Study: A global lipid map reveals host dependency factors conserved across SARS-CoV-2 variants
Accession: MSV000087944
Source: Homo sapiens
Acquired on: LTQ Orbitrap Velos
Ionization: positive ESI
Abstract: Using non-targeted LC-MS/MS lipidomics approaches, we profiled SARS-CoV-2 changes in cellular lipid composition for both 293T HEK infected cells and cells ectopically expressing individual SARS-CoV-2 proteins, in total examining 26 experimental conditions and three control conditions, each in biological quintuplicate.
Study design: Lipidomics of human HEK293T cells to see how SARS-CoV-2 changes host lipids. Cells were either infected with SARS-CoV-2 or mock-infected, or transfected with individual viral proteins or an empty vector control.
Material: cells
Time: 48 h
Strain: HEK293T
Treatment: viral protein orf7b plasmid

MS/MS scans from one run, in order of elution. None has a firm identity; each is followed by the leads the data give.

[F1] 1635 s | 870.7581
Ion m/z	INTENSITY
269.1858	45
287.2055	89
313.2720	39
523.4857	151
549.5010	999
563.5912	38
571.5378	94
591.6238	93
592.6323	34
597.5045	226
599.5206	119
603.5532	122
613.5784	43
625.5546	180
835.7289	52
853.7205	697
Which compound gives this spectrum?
Best ion formula, uncertain: C55H100NO6+.

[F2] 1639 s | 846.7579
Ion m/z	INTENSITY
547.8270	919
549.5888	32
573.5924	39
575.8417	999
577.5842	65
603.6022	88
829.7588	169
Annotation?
Best ion formula, uncertain: C53H100NO6+. This scan alone may not settle the call. Some main peaks are unassigned, so the spectrum may be mixed.

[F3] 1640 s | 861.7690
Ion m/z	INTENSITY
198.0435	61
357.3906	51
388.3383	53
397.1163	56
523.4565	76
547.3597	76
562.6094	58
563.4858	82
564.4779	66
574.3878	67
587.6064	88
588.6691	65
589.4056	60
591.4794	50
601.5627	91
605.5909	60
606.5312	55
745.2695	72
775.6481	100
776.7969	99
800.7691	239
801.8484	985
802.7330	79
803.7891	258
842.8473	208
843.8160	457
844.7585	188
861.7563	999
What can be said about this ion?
Best ion formula, uncertain: C53H101N2O6+. This ion alone may not settle the call.

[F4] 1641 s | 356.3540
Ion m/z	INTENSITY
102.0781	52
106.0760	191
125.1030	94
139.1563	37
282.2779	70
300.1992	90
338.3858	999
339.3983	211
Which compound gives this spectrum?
Best ion formula, uncertain: C22H46NO2+. Some main peaks are unassigned, so the spectrum may be mixed.

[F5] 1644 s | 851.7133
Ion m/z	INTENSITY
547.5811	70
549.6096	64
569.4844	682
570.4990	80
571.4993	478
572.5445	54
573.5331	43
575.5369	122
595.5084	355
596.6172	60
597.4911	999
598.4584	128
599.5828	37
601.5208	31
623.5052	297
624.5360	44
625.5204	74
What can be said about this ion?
Likely formula C53H96O6 ([M+Na]+, ion C53H96NaO6+). This scan alone may not settle the call.
Peak assignments: 623.5052 C39H68NaO4+ | 598.4584 C36H63NaO5+• | 597.4911 C39H65O4+ | 595.5084 C38H68NaO3+

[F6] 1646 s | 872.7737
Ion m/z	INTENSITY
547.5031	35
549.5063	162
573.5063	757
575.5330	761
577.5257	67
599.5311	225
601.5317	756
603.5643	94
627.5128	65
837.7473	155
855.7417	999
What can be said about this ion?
Best ion formula, uncertain: C55H102NO6+.

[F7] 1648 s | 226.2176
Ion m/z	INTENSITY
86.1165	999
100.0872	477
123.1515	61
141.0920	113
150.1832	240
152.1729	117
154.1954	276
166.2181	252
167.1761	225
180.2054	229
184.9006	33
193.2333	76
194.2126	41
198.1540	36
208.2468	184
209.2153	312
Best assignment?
Best ion formula, uncertain: C14H28NO+. This scan alone may not settle the call. Some main peaks are unassigned, so the spectrum may be mixed.

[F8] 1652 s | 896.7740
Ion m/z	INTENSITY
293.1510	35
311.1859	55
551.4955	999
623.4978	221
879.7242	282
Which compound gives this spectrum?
Best ion formula, uncertain: C57H102NO6+. This scan alone may not settle the call.

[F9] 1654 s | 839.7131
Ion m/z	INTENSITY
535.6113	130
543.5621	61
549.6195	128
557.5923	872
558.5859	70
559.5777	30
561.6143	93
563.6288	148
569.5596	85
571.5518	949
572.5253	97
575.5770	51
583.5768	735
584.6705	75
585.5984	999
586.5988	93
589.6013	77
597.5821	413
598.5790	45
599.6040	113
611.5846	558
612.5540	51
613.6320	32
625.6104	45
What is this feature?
The ion is C52H96NaO6+. This ion alone may not settle the call.

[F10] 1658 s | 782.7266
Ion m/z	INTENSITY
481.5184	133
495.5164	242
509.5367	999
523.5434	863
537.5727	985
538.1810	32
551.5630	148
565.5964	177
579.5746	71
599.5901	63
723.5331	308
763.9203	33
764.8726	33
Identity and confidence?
Best ion formula, uncertain: C48H96NO6+.

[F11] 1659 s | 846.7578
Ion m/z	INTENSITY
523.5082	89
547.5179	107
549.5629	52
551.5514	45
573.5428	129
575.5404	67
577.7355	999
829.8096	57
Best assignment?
Best ion formula, uncertain: C53H100NO6+.

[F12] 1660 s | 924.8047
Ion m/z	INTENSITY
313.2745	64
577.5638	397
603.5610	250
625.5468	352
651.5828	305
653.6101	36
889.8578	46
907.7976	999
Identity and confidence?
Best ion formula, uncertain: C59H106NO6+.

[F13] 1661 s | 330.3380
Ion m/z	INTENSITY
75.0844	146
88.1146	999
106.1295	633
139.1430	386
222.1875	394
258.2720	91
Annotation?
Best ion formula, uncertain: C20H44NO2+. Some main peaks are unassigned, so the spectrum may be mixed.

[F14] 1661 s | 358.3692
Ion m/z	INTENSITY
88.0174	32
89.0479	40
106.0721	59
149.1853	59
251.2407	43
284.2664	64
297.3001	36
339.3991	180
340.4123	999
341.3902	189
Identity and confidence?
Best ion formula, uncertain: C22H48NO2+.

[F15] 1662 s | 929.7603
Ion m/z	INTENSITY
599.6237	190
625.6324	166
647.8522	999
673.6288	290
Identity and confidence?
The ion is C59H102NaO6+. This scan alone may not settle the call.
